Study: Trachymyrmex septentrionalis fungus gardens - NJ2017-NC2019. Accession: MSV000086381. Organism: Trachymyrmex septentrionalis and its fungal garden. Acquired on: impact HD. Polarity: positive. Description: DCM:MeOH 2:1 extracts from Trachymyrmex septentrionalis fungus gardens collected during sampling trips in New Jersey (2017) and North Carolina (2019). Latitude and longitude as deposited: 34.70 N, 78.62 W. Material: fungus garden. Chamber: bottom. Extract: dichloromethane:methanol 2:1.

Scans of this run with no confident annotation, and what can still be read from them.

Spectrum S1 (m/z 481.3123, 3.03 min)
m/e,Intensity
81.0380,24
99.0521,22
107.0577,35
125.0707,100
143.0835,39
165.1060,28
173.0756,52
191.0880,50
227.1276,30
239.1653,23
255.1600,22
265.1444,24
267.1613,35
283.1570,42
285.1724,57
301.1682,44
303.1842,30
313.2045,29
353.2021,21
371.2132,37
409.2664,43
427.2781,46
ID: Low-mass fragments fit 125.0707 C6H9N2O+. No formula scored well. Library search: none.

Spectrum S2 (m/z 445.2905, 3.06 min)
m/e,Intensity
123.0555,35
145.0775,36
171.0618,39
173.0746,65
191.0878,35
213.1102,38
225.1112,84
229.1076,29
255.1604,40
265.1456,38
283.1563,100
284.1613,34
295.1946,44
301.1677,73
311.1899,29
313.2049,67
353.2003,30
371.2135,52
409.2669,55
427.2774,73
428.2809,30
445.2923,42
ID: Low-mass fragments fit 123.0555 C6H7N2O+. No formula scored well. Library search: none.

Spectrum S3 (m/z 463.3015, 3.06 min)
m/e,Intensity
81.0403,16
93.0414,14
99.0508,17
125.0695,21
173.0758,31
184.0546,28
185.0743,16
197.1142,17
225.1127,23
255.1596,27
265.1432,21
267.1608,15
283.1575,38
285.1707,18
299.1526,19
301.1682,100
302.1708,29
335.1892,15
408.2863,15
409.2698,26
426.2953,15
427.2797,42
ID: Neutral losses: 2 H2O to 427.2797, 3 H2O to 409.2698. No formula scored well. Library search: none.

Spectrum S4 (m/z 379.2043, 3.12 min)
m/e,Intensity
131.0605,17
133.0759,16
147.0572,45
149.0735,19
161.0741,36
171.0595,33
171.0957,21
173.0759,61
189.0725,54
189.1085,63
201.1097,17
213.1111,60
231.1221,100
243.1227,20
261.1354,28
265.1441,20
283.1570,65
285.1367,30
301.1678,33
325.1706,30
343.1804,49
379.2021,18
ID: Low-mass fragments fit 133.0759 C8H9N2+, 131.0605 C8H7N2+. No formula scored well. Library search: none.

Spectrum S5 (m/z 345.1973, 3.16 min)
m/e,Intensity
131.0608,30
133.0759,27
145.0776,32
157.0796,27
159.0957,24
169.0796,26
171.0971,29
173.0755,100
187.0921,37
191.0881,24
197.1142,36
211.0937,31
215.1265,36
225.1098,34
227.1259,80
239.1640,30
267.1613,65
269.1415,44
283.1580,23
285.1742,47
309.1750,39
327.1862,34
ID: Neutral losses: H2O to 327.1862, 2 H2O to 309.1750. Low-mass fragments fit 133.0759 C8H9N2+, 131.0608 C8H7N2+. No formula scored well. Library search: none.

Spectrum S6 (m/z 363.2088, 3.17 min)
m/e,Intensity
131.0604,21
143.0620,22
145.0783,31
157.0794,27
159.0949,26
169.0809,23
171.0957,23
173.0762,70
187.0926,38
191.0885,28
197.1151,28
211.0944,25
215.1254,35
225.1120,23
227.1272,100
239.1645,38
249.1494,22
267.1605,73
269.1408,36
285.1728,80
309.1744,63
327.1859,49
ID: Neutral losses: 2 H2O to 327.1859. Low-mass fragments fit 131.0604 C8H7N2+. No formula scored well. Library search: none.

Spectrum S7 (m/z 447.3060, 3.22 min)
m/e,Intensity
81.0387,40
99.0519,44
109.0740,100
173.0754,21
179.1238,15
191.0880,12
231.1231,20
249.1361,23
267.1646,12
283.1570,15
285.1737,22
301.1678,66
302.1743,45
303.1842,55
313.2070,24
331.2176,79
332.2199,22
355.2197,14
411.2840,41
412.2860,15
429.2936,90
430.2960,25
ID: Neutral losses: H2O to 429.2936, 2 H2O to 411.2840. No formula scored well. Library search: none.

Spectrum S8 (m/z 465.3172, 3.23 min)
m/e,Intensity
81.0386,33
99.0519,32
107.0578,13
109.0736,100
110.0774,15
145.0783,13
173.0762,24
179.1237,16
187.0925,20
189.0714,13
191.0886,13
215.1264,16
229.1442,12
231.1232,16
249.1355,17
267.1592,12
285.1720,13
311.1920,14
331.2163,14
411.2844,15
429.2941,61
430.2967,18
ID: Neutral losses: 2 H2O to 429.2941, 3 H2O to 411.2844. No formula scored well. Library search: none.

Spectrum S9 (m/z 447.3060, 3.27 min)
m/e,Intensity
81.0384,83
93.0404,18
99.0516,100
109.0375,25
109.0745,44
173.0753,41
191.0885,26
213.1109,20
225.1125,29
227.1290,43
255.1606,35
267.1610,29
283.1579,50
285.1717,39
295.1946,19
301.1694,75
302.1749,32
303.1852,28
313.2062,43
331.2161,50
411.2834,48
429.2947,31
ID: Neutral losses: H2O to 429.2947, 2 H2O to 411.2834. No formula scored well. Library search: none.

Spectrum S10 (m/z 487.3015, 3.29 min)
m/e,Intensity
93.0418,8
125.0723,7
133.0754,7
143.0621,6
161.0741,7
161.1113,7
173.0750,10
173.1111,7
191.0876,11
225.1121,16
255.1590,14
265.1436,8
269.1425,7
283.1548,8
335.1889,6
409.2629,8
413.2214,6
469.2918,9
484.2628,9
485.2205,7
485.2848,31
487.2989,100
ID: Candidate ion formulas, none certain: C24H43N2O8+, score 0.31. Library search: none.

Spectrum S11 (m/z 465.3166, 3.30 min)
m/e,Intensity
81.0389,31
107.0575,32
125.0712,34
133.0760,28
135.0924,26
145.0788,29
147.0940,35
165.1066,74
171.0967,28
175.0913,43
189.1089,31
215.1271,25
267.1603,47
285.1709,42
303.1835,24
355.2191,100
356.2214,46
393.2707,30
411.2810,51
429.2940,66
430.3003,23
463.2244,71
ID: Neutral losses: 2 H2O to 429.2940. Low-mass fragments fit 133.0760 C8H9N2+, 125.0712 C6H9N2O+. No formula scored well. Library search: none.

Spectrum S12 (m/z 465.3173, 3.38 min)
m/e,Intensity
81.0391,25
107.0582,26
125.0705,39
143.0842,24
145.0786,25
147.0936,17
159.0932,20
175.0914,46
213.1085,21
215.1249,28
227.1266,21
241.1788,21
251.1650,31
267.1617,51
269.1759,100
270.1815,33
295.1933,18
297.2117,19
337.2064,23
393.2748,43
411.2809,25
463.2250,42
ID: Low-mass fragments fit 125.0705 C6H9N2O+. No formula scored well. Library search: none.

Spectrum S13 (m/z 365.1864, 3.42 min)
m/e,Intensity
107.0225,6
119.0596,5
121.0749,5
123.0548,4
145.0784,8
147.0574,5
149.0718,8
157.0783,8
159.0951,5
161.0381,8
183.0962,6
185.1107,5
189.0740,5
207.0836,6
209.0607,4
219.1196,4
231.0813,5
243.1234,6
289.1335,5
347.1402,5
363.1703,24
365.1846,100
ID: Best ion formula, uncertain: C22H25N2O3+.

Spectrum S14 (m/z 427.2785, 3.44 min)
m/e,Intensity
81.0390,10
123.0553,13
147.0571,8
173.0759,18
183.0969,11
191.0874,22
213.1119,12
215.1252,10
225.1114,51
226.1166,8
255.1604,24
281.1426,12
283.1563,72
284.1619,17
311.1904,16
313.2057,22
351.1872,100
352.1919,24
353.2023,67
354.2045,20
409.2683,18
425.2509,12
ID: Neutral losses: H2O to 409.2683. Low-mass fragments fit 123.0553 C6H7N2O+. No formula scored well. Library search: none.

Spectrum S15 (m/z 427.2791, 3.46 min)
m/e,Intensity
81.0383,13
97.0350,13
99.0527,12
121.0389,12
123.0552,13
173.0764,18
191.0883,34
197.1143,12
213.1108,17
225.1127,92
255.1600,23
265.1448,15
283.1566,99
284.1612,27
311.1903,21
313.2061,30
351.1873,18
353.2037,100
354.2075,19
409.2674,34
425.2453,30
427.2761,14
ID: Neutral losses: H2O to 409.2674. Low-mass fragments fit 123.0552 C6H7N2O+. No formula scored well. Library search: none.
